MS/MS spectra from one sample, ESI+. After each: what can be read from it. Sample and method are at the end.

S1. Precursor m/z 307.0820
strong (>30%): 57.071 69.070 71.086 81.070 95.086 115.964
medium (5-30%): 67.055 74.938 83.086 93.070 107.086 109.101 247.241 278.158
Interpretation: Small ions: 109.101 C8H13+, 107.086 C8H11+, 95.086 C7H11+, 93.070 C7H9+, 83.086 C6H11+, 81.070 C6H9+, 71.086 C5H11+, 69.070 C5H9+, 67.055 C5H7+, 57.071 C4H9+. Eluted at 486 s.

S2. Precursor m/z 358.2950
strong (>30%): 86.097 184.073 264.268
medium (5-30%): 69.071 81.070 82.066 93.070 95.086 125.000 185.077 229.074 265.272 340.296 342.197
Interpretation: Small ions: 95.086 C7H11+, 93.070 C7H9+, 86.097 C5H12N+, 82.066 C5H8N+, 81.070 C6H9+, 69.071 C5H9+. Eluted at 487 s.

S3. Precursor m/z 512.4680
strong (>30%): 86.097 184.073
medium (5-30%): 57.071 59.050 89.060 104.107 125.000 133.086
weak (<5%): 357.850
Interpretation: Small ions: 104.107 C5H14NO+, 89.060 C4H9O2+, 86.097 C5H12N+, 59.050 C3H7O+, 57.071 C4H9+. Eluted at 487 s.

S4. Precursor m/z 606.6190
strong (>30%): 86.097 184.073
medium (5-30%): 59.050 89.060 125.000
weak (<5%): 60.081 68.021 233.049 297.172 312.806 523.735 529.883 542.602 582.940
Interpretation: Small ions: 89.060 C4H9O2+, 86.097 C5H12N+, 59.050 C3H7O+. Eluted at 487 s.

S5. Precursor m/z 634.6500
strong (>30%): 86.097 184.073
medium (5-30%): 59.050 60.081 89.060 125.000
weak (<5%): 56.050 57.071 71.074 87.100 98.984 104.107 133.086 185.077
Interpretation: Small ions: 89.060 C4H9O2+, 86.097 C5H12N+, 60.081 C3H10N+, 59.050 C3H7O+. Eluted at 487 s.

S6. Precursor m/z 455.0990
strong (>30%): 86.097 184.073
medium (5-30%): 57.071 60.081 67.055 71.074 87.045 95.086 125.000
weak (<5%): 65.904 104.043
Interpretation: Small ions: 95.086 C7H11+, 87.045 C4H7O2+, 86.097 C5H12N+, 67.055 C5H7+, 60.081 C3H10N+, 57.071 C4H9+. Eluted at 487 s.

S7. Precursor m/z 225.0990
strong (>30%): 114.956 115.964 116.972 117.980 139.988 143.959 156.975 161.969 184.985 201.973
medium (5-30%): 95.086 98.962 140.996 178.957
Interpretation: Reads as inorganic or metal-containing ion. A better scan would help confirm this. (p = 0.78). Eluted at 487 s.

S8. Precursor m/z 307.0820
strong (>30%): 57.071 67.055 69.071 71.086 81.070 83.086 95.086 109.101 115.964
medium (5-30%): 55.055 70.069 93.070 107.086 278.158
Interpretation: Formula candidates: C15H15O7+ (81% of fragment height). If C15H15O7+: main product ions: 107.086 C8H11+, 95.086 C7H11+, 93.070 C7H9+, 81.070 C6H9+, 69.071 C5H9+, 67.055 C5H7+, 57.071 C4H9+, 55.055 C4H7+. Eluted at 487 s.

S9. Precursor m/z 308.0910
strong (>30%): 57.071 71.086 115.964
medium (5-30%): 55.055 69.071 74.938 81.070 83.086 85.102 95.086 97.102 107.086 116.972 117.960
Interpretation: Small ions: 107.086 C8H11+, 97.102 C7H13+, 95.086 C7H11+, 85.102 C6H13+, 83.086 C6H11+, 81.070 C6H9+, 71.086 C5H11+, 69.071 C5H9+, 57.071 C4H9+, 55.055 C4H7+. Eluted at 487 s.

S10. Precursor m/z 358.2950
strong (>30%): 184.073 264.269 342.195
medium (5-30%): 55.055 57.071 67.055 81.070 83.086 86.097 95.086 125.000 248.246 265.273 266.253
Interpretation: Small ions: 95.086 C7H11+, 86.097 C5H12N+, 83.086 C6H11+, 81.070 C6H9+, 67.055 C5H7+, 57.071 C4H9+, 55.055 C4H7+. Eluted at 488 s.

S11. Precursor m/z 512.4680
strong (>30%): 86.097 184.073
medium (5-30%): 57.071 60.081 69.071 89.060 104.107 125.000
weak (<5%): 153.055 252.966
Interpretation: Small ions: 104.107 C5H14NO+, 89.060 C4H9O2+, 86.097 C5H12N+, 69.071 C5H9+, 60.081 C3H10N+, 57.071 C4H9+. Eluted at 488 s.

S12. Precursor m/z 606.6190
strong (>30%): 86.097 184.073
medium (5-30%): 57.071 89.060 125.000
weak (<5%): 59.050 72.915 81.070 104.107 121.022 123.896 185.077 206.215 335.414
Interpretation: Small ions: 89.060 C4H9O2+, 86.097 C5H12N+, 57.071 C4H9+. Eluted at 488 s.

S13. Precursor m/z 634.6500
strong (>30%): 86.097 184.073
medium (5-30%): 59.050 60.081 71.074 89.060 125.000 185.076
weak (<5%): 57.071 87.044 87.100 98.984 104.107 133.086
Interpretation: Small ions: 89.060 C4H9O2+, 86.097 C5H12N+, 60.081 C3H10N+, 59.050 C3H7O+. Eluted at 488 s.

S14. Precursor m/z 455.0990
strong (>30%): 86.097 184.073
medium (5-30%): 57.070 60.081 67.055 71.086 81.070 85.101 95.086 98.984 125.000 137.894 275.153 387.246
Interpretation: Small ions: 95.086 C7H11+, 86.097 C5H12N+, 85.101 C6H13+, 81.070 C6H9+, 71.086 C5H11+, 67.055 C5H7+, 60.081 C3H10N+, 57.070 C4H9+. Eluted at 488 s.

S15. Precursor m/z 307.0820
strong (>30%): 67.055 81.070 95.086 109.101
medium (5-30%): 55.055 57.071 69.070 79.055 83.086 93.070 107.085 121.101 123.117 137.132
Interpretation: Formula candidates: C15H15O7+ (87% of fragment height). If C15H15O7+: fragments: 107.085 C8H11+, 95.086 C7H11+, 93.070 C7H9+, 81.070 C6H9+, 79.055 C6H7+, 69.070 C5H9+, 67.055 C5H7+, 57.071 C4H9+, 55.055 C4H7+. Eluted at 489 s.

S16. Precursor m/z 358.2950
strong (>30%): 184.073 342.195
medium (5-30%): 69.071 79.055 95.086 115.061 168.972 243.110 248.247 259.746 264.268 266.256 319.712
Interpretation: Small ions: 95.086 C7H11+, 79.055 C6H7+, 69.071 C5H9+. Eluted at 489 s.

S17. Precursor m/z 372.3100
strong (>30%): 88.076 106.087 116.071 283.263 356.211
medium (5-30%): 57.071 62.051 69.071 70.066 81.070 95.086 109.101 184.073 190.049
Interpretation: The ion is C21H42NO4+. A better scan would help confirm this. (p = 0.94). Eluted at 489 s.
Peaks:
  m/z 283.263 C18H35O2+
  m/z 116.071 C5H10NO2+
  m/z 109.101 C8H13+
  m/z 106.087 C4H12NO2+
  m/z 95.086 C7H11+
  m/z 88.076 C4H10NO+
  m/z 81.070 C6H9+
  m/z 70.066 C4H8N+
  m/z 69.071 C5H9+
  m/z 57.071 C4H9+

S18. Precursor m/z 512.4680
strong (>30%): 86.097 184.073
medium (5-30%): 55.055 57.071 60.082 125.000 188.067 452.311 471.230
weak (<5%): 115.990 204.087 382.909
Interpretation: Small ions: 86.097 C5H12N+, 60.082 C3H10N+, 57.071 C4H9+, 55.055 C4H7+. Eluted at 489 s.

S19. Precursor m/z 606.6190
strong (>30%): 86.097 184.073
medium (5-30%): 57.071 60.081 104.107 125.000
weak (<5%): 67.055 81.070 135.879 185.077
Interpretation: Small ions: 104.107 C5H14NO+, 86.097 C5H12N+, 60.081 C3H10N+, 57.071 C4H9+. Eluted at 489 s.

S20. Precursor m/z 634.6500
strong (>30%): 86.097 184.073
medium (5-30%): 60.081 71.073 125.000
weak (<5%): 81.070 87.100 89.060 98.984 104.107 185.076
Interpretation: Small ions: 86.097 C5H12N+, 60.081 C3H10N+. Eluted at 489 s.

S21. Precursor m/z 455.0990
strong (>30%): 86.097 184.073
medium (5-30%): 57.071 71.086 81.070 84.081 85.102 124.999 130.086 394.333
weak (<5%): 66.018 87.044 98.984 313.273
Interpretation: Small ions: 86.097 C5H12N+, 85.102 C6H13+, 84.081 C5H10N+, 81.070 C6H9+, 71.086 C5H11+, 57.071 C4H9+. Eluted at 490 s.

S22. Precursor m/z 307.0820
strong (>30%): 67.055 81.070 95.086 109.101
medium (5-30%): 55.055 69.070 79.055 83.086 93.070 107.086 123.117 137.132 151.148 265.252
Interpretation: Formula candidates: C15H15O7+ (86% of fragment height). If C15H15O7+: assigned ions: 107.086 C8H11+, 95.086 C7H11+, 93.070 C7H9+, 81.070 C6H9+, 79.055 C6H7+, 69.070 C5H9+, 67.055 C5H7+, 55.055 C4H7+. Eluted at 490 s.

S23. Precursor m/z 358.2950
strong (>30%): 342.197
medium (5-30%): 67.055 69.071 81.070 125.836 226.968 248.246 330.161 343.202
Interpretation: Ion formula probably C20H40NO4+. A better scan would help confirm this. Eluted at 490 s.

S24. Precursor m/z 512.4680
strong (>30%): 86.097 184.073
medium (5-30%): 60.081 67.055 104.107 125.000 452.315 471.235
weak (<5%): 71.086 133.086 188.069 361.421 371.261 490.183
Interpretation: Small ions: 104.107 C5H14NO+, 86.097 C5H12N+, 67.055 C5H7+, 60.081 C3H10N+. Eluted at 490 s.

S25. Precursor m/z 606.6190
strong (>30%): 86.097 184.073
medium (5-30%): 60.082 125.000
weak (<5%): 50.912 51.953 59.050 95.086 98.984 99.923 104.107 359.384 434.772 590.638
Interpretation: Small ions: 86.097 C5H12N+, 60.082 C3H10N+. Eluted at 491 s.

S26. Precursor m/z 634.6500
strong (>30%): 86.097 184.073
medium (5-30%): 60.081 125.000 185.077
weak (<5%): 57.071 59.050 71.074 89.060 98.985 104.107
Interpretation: Small ions: 86.097 C5H12N+, 60.081 C3H10N+. Eluted at 491 s.

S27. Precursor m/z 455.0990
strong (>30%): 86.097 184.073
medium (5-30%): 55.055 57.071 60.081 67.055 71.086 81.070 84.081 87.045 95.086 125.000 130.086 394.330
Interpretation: Small ions: 95.086 C7H11+, 87.045 C4H7O2+, 86.097 C5H12N+, 84.081 C5H10N+, 81.070 C6H9+, 71.086 C5H11+, 67.055 C5H7+, 60.081 C3H10N+, 57.071 C4H9+, 55.055 C4H7+. Eluted at 491 s.

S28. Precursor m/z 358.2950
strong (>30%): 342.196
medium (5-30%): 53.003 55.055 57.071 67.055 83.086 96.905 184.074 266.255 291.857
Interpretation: The ion is C20H40NO4+. A better scan would help confirm this. Eluted at 491 s.

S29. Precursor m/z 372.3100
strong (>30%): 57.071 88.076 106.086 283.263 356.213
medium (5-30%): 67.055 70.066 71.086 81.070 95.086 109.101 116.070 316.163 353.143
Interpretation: Ion formula probably C21H42NO4+. A better scan would help confirm this. (p = 0.81). Eluted at 491 s.
Peaks:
  m/z 283.263 C18H35O2+
  m/z 109.101 C8H13+
  m/z 95.086 C7H11+
  m/z 81.070 C6H9+
  m/z 71.086 C5H11+
  m/z 67.055 C5H7+
  m/z 57.071 C4H9+

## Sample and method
Instrument: Q Exactive
Preparation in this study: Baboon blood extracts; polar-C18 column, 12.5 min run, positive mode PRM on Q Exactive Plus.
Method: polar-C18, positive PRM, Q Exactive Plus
Run type: pooled QC
Dataset: Massive UTEP BB Pos PRM 04192019
